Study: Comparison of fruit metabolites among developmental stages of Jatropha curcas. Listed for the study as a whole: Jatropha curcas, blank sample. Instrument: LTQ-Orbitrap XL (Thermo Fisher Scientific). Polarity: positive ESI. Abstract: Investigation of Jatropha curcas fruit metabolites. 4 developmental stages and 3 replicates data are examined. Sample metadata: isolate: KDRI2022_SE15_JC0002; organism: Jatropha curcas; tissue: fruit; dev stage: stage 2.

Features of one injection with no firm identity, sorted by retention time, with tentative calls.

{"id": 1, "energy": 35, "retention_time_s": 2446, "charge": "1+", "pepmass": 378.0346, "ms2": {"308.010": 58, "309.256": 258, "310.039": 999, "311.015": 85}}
Likely inorganic or metal-containing ion. A better scan would help confirm this.

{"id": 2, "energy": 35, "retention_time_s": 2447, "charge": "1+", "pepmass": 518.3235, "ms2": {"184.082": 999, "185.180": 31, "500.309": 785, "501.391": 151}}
Best ion formula, uncertain: C26H49NO7P+.

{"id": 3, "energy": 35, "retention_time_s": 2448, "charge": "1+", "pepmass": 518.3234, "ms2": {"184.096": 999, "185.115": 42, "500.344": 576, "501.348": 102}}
Tentatively the lipid LPC 18:3 (C26H48NO7P, [M+H]+). A better scan would help confirm this.
Peaks:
  184.096: C9H14NO3+

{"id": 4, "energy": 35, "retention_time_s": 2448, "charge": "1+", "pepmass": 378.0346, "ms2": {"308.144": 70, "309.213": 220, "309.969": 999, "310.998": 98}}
Likely inorganic or metal-containing ion. A better scan would help confirm this.

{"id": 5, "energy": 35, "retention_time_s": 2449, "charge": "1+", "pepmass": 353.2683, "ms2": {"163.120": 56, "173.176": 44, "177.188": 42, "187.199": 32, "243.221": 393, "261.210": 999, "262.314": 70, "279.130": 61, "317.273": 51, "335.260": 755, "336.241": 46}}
The ion is C21H37O4+. A better scan would help confirm this. Much of the strong signal is not assigned to this ion.

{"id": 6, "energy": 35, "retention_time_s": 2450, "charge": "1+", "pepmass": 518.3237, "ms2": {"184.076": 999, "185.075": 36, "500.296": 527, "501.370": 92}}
Tentatively the lipid LPC 18:3 (C26H48NO7P, [M+H]+). A better scan would help confirm this.
Peaks:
  184.076: C12H10NO+

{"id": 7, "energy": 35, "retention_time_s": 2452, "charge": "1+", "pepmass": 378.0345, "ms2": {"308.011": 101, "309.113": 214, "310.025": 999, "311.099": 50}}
Likely inorganic or metal-containing ion. A better scan would help confirm this.

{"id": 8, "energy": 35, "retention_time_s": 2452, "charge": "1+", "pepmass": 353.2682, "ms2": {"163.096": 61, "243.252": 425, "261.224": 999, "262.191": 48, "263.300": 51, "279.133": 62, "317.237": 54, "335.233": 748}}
The ion is C21H37O4+. A better scan would help confirm this.

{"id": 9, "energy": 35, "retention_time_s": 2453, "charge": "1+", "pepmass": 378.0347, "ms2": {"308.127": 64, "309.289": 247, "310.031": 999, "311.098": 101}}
Likely inorganic or metal-containing ion. A better scan would help confirm this.

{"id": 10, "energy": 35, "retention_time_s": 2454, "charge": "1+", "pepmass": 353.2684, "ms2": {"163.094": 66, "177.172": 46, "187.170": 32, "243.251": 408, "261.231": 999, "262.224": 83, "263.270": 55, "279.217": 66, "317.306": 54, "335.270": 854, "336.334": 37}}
The ion is C21H37O4+. A better scan would help confirm this. Much of the strong signal is not assigned to this ion.

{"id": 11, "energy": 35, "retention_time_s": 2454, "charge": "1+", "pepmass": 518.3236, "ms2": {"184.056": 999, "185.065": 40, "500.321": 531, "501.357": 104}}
Best ion formula, uncertain: C26H49NO7P+. A better scan would help confirm this.

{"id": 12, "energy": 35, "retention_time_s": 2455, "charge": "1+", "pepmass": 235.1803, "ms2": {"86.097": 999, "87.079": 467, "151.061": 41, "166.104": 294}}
Best ion formula, uncertain: C14H23N2O+.
Peaks:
  86.097: C5H12N+ loss of C9H11NO

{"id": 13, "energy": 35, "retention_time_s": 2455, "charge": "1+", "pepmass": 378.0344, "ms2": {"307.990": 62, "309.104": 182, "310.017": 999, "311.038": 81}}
Likely inorganic or metal-containing ion. A better scan would help confirm this.

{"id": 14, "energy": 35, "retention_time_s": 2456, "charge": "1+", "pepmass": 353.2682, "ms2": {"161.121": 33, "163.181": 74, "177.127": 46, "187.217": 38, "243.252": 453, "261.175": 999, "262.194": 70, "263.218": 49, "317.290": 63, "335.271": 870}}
The ion is C21H37O4+. A better scan would help confirm this. Much of the strong signal is not assigned to this ion.

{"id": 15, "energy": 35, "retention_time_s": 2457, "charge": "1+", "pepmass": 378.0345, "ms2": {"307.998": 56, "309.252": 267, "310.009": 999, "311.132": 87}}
Likely inorganic or metal-containing ion. A better scan would help confirm this.

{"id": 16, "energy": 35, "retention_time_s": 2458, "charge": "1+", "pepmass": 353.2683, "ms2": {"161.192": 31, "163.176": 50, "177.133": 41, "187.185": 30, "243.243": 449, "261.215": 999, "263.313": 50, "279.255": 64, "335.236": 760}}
The ion is C21H37O4+. A better scan would help confirm this. Much of the strong signal is not assigned to this ion.

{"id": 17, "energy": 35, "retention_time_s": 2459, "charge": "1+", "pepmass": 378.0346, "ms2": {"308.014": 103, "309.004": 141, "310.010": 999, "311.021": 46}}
Likely inorganic or metal-containing ion. A better scan would help confirm this.

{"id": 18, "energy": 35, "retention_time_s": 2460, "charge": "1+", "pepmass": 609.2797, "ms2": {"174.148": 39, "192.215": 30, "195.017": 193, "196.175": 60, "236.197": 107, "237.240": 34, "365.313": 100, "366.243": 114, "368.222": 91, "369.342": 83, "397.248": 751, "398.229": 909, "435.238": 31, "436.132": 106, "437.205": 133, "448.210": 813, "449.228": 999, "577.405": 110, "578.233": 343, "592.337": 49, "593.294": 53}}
[M+H]+ of C33H40N2O9; best candidate, uncertain: Reserpine, COC(=O)C1C2CC3c4[nH]c5cc(OC)ccc5c4CCN3CC2CC(OC(=O)c2cc(OC)c(OC)c(OC)c2)C1OC. A better scan would help confirm this.
Possible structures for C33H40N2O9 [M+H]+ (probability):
  Reserpine, COC(=O)C1C2CC3c4[nH]c5cc(OC)ccc5c4CCN3CC2CC(OC(=O)c2cc(OC)c(OC)c(OC)c2)C1OC: 52%
  Methoserpidine, COC(=O)C1C2CC3c4[nH]c5ccc(OC)cc5c4CCN3CC2CC(OC(=O)c2cc(OC)c(OC)c(OC)c2)C1OC: 10%
  none of these: 38%
Peaks:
  366.243: C24H32NO2+
  368.222: C23H30NO3+
  397.248: C24H33N2O3+
  437.205: C25H29N2O5+ loss of C8H12O4
  448.210: C27H30NO5+ loss of C6H11NO4
  449.228: C23H33N2O7+ loss of C10H8O2
  578.233: C32H36NO9+ loss of CH5N

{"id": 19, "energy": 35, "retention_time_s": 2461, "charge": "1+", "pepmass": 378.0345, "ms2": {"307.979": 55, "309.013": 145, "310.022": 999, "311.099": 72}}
Likely inorganic or metal-containing ion. A better scan would help confirm this.

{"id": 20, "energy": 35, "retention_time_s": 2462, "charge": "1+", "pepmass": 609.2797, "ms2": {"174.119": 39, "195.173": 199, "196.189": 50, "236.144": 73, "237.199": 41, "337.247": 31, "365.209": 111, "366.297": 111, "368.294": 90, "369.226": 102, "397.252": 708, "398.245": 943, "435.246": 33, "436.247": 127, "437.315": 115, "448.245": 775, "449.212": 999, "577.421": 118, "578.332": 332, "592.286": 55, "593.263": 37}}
[M+H]+ of C33H40N2O9; best candidate, uncertain: Reserpine, COC(=O)C1C2CC3c4[nH]c5cc(OC)ccc5c4CCN3CC2CC(OC(=O)c2cc(OC)c(OC)c(OC)c2)C1OC. A better scan would help confirm this.
Possible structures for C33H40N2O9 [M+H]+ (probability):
  Reserpine, COC(=O)C1C2CC3c4[nH]c5cc(OC)ccc5c4CCN3CC2CC(OC(=O)c2cc(OC)c(OC)c(OC)c2)C1OC: 52%
  Methoserpidine, COC(=O)C1C2CC3c4[nH]c5ccc(OC)cc5c4CCN3CC2CC(OC(=O)c2cc(OC)c(OC)c(OC)c2)C1OC: 10%
  none of these: 38%
Peaks:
  195.173: C13H23O+
  236.144: C17H18N+
  436.247: C27H34NO4+ loss of C6H7NO5
  449.212: C31H29O3+ loss of C2H12N2O6

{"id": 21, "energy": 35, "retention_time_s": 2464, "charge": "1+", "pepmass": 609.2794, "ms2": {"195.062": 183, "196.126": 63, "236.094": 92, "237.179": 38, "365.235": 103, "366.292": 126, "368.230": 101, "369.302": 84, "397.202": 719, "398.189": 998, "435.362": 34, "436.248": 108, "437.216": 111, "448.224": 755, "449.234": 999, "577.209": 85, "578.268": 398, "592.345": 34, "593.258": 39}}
[M+H]+ of C33H40N2O9; best candidate, uncertain: Reserpine, COC(=O)C1C2CC3c4[nH]c5cc(OC)ccc5c4CCN3CC2CC(OC(=O)c2cc(OC)c(OC)c(OC)c2)C1OC. A better scan would help confirm this.
Possible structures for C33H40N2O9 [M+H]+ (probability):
  Reserpine, COC(=O)C1C2CC3c4[nH]c5cc(OC)ccc5c4CCN3CC2CC(OC(=O)c2cc(OC)c(OC)c(OC)c2)C1OC: 52%
  Methoserpidine, COC(=O)C1C2CC3c4[nH]c5ccc(OC)cc5c4CCN3CC2CC(OC(=O)c2cc(OC)c(OC)c(OC)c2)C1OC: 10%
  none of these: 38%
Peaks:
  195.062: C5H11N2O6+
  397.202: C24H29O5+
  398.189: C30H24N+
  436.248: C27H34NO4+ loss of C6H7NO5
  437.216: C23H33O8+ loss of C10H8N2O
  449.234: C28H33O5+ loss of C5H8N2O4

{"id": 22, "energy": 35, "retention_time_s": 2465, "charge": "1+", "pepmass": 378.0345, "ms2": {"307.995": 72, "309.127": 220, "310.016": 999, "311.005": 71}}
Likely inorganic or metal-containing ion. A better scan would help confirm this.
